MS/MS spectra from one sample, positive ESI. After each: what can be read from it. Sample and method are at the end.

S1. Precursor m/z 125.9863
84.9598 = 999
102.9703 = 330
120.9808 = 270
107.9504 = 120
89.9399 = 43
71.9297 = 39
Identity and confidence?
Probably not a sample metabolite as such: calcium adduct ion, CaC3H4NO2+. Elutes at 6.9 min.

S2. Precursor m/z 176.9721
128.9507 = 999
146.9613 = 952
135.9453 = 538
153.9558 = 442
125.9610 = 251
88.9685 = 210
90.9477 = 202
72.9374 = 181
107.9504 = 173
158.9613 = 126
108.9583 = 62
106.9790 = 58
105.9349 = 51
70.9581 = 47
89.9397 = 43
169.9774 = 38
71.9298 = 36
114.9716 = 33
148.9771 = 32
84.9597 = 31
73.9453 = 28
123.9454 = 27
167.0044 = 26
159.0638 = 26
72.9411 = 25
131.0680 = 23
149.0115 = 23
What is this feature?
Likely inorganic or metal-containing ion. Elutes at 6.9 min.

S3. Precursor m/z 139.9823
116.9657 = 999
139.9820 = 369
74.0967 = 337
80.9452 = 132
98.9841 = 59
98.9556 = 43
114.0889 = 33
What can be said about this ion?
Likely inorganic or metal-containing ion. Elutes at 6.9 min.

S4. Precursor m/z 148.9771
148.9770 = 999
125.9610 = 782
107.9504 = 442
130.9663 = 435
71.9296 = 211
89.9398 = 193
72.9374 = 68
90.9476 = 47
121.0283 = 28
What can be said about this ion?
Likely inorganic or metal-containing ion. Elutes at 6.9 min.

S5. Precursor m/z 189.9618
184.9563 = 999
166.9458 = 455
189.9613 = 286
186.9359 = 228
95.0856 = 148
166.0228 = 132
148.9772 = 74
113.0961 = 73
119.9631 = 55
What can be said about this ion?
Likely inorganic or metal-containing ion. Elutes at 7.0 min.

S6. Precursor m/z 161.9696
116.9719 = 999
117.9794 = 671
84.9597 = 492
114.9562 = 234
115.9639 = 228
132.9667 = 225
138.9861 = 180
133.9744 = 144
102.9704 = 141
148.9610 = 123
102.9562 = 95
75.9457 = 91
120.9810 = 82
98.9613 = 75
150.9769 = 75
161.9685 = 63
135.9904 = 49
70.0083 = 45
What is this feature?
Likely inorganic or metal-containing ion. Elutes at 7.0 min.

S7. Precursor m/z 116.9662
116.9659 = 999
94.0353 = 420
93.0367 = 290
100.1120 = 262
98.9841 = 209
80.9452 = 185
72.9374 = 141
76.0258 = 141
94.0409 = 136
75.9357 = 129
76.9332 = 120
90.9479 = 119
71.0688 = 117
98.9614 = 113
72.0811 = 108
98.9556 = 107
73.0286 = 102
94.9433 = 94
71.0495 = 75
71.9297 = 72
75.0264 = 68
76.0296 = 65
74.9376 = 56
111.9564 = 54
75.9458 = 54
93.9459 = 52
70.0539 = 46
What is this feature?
Precursor loses H2O to 98.9556, 2 H2O to 80.9452. Elutes at 7.0 min.

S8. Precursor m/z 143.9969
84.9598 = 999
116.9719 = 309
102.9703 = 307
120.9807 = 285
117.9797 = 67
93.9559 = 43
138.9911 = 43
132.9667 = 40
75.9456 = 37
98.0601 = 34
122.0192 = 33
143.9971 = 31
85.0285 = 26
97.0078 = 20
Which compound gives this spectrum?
Likely inorganic or metal-containing ion. Elutes at 7.0 min.

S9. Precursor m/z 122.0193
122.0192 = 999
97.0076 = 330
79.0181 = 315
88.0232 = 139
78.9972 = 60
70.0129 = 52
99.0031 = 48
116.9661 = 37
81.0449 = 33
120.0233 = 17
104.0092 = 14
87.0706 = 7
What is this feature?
Unknown. Elutes at 7.0 min.

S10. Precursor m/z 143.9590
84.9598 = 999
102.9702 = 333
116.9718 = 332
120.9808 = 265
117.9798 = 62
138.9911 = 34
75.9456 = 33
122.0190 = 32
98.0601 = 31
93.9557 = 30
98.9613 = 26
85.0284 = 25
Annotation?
Likely inorganic or metal-containing ion. Elutes at 7.1 min.

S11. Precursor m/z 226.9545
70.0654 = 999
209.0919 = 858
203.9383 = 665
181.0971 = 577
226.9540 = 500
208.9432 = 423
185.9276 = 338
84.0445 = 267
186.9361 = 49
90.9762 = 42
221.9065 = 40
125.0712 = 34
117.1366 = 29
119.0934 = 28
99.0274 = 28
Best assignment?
Likely inorganic or metal-containing ion. This scan alone may not settle the call. Elutes at 7.1 min.

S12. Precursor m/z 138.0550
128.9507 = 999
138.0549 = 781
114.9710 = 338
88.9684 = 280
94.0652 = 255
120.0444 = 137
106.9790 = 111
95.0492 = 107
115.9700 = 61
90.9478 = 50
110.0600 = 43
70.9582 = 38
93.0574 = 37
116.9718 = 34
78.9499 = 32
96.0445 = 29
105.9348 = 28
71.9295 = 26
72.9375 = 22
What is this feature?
Composition C7H8NO2+; not identified further. Much of the strong signal is not assigned to this ion. Elutes at 7.1 min.

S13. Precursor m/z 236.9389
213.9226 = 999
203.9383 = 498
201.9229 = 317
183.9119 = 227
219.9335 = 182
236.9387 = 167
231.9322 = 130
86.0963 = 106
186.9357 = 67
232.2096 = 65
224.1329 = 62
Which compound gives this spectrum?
Likely inorganic or metal-containing ion. Elutes at 7.1 min.

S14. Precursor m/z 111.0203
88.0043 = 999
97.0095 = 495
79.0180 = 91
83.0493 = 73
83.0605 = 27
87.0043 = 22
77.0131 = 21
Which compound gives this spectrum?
No confident match or formula. Elutes at 7.2 min.

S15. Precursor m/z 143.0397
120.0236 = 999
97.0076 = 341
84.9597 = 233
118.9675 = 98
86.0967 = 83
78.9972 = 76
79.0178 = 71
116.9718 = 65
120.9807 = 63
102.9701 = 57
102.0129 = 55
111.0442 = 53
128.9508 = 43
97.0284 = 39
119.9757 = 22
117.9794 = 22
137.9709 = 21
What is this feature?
Unassigned. Elutes at 7.3 min.

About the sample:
Organisms in the study include: Penicillium, Ampelomyces
MS platform: Q Exactive
Study design: Validation of annotations of leucinostatins and streptomycins in culture extracts of a fungal symbiont (Penicillium/Ampelomyces). Authentic compounds were co-injected with the extract, with blank injections between samples.
Material: fungal mycelium culture extract
Method: Q Exactive, Scherzo column
Time: 1 week
Title: Fungal symbiont annotation validation
